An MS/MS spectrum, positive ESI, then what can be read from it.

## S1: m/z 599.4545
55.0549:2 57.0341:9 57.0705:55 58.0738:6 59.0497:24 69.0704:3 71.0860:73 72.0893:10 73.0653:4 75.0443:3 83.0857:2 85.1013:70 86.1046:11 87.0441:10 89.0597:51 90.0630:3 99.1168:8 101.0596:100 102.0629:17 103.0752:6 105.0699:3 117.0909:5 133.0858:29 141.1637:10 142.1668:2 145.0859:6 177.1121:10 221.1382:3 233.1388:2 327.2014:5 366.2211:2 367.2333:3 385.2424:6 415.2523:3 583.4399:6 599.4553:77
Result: Likely formula C30H60O10 ([M+NH4]+, ion C30H64NO10+). What was isolated is the M+1 isotope of that ion. Retention time: 14.3 min. CE 30.

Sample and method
Mass spectrometer: Thermo Scientific Q Exactive Plus
Repository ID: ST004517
